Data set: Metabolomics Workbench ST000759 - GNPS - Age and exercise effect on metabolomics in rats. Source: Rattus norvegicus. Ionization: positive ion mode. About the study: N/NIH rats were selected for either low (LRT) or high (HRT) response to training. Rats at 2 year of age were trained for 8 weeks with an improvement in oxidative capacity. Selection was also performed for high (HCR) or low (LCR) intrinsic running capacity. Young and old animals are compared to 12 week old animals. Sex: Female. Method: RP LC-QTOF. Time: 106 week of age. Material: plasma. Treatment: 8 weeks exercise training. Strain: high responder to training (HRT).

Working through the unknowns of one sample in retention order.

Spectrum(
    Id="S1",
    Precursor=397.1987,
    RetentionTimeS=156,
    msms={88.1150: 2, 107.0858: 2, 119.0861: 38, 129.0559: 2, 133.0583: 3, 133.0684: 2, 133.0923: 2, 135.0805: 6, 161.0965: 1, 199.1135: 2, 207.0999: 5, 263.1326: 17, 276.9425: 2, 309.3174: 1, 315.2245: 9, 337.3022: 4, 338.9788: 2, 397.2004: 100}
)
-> Likely formula C24H28O5 ([M+H]+, ion C24H29O5+). A better scan would help confirm this.
Ranked candidates for C24H30O6 [M+H-H2O]+: Dimethyldibenzylidene sorbitol, Cc1ccc(C2OC3COC(c4ccc(C)c(C)c4)OC3C(C(O)CO)O2)cc1C: 0.17; Cc1ccc(C)c(C2OC3COC(c4cc(C)ccc4C)OC3C(C(O)CO)O2)c1: 0.04; not listed: 0.79
Assigned peaks: m/z 107.0858 C8H11+; m/z 119.0861 C9H11+; m/z 135.0805 C9H11O+; m/z 397.2004 precursor

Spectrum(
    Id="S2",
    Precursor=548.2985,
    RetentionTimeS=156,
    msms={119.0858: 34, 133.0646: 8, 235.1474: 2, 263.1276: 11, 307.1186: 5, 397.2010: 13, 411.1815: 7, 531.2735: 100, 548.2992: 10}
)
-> Likely formula C33H38O6 ([M+NH4]+, ion C33H42NO6+).
Assigned peaks: m/z 119.0858 C9H11+; m/z 133.0646 C9H9O+; m/z 263.1276 C15H19O4+; m/z 307.1186 C16H19O6+; m/z 397.2010 C24H29O5+ (loss of C9H13NO); m/z 411.1815 C24H27O6+ (loss of C9H15N); m/z 531.2735 C33H39O6+ (loss of NH3); m/z 548.2992 precursor

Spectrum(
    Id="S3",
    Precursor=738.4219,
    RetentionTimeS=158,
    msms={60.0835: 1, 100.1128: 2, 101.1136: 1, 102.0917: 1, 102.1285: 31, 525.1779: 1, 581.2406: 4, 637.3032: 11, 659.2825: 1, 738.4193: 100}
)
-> Tentative formulas, best first: C42H60NO10+ (score 0.10, explains 84%). By mass alone: 102.1285 C6H16N+, 100.1128 C6H14N+.

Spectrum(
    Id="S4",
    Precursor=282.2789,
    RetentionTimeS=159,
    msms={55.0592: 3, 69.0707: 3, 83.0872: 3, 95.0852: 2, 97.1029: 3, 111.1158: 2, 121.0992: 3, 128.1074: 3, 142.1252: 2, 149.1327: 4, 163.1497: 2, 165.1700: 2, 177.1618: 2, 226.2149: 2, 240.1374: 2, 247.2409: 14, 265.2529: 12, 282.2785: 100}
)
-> Likely formula C18H35NO ([M+H]+, ion C18H36NO+).
Assigned peaks: m/z 69.0707 C5H9+; m/z 95.0852 C7H11+ (loss of C11H25NO); m/z 128.1074 C7H14NO+ (loss of C11H22); m/z 149.1327 C11H17+ (loss of C7H19NO); m/z 247.2409 C18H31+ (loss of H2O + NH3); m/z 265.2529 C18H33O+ (loss of NH3); m/z 282.2785 precursor

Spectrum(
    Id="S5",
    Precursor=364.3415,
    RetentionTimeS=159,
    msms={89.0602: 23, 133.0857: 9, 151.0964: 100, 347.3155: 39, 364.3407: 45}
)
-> Likely 2-[2-(2-tetradecoxyethoxy)ethoxy]ethanol, CCCCCCCCCCCCCCOCCOCCOCCO or a close isomer (C20H42O4, [M+NH4]+). Likely class: Organooxygen compounds.
Ranked candidates for C20H42O4 [M+NH4]+: 2-[2-(2-tetradecoxyethoxy)ethoxy]ethanol, CCCCCCCCCCCCCCOCCOCCOCCO: 0.72; not listed: 0.28
Assigned peaks: m/z 151.0964 C6H15O4+; m/z 347.3155 C20H43O4+ (loss of NH3); m/z 364.3407 precursor

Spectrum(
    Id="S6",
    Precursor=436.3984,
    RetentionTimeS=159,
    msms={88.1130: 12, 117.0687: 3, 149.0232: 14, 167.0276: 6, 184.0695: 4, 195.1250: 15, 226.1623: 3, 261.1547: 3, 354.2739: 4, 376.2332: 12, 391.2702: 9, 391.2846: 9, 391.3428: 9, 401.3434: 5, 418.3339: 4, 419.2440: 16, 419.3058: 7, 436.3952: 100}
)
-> Mass differences fit C2H7N to 391.3428. By mass alone: 88.1130 C5H14N+.

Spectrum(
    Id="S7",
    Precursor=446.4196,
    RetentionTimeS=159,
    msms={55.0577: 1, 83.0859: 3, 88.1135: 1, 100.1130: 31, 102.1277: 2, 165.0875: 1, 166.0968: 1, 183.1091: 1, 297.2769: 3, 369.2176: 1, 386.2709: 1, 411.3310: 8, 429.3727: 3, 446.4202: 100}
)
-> Tentative formulas, best first: C26H56NO4+ (score 0.42, explains 39%). By mass alone: 100.1130 C6H14N+, 83.0859 C6H11+.

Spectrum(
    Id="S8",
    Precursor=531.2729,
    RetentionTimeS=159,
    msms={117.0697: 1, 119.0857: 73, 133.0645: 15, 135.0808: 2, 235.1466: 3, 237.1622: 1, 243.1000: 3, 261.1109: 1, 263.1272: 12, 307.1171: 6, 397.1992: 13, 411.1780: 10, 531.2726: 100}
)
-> Best ion formula, uncertain: C33H39O6+. Another ion of the same compound would help confirm this.
Assigned peaks: m/z 119.0857 C9H11+; m/z 133.0645 C9H9O+; m/z 263.1272 C15H19O4+; m/z 307.1171 C16H19O6+; m/z 397.1992 C24H29O5+ (loss of C9H10O); m/z 531.2726 precursor

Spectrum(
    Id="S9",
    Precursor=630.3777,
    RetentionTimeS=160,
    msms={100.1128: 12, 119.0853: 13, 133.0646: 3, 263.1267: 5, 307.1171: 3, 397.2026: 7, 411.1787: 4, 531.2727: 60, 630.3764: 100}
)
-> Tentative formulas, best first: C39H52NO6+ (score 0.35, explains 91%); C32H57NO9P+ (score 0.15, explains 97%). By mass alone: 119.0853 C9H11+, 100.1128 C6H14N+.

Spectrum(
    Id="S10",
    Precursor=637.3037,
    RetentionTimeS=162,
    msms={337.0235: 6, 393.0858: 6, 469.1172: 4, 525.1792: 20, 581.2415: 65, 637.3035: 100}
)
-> Best ion formula, uncertain: C33H51O8P2+. Another ion of the same compound would help confirm this.
Assigned peaks: m/z 337.0235 C11H15O8P2+; m/z 393.0858 C15H23O8P2+; m/z 469.1172 C21H27O8P2+ (loss of C12H24); m/z 525.1792 C25H35O8P2+ (loss of C8H16); m/z 581.2415 C29H43O8P2+ (loss of C4H8); m/z 637.3035 precursor

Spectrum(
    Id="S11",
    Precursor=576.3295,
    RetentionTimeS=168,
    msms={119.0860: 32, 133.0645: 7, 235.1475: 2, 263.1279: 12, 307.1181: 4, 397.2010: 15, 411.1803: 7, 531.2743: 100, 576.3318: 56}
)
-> Tentative formulas, best first: C28H51NO9P+ (score 0.42, explains 100%); C35H46NO6+ (score 0.08, explains 100%). Mass differences fit C2H7N to 531.2743. By mass alone: 119.0860 C9H11+.

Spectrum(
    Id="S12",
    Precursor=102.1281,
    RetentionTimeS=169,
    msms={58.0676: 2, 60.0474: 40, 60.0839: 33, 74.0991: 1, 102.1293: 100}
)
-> Best ion formula, uncertain: C6H16N+.

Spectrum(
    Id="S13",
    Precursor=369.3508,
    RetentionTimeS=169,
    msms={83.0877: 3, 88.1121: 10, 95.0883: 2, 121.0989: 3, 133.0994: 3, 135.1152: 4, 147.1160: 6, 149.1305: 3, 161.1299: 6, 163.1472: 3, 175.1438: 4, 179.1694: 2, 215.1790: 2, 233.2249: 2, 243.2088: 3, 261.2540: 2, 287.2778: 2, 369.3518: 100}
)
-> Composition C27H45+; not identified further.

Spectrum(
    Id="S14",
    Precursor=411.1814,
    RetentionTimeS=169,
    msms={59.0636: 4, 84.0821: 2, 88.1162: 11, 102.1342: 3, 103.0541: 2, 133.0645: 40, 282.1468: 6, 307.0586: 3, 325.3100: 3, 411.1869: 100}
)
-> Tentative formulas, best first: C24H27O6+ (score 0.21, explains 46%).

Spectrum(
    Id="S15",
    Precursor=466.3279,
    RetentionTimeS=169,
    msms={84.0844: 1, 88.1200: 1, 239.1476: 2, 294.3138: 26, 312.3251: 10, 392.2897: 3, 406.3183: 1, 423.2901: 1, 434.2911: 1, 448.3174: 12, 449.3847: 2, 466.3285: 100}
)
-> Composition C23H49NO6P+; not identified further. A better scan would help confirm this.
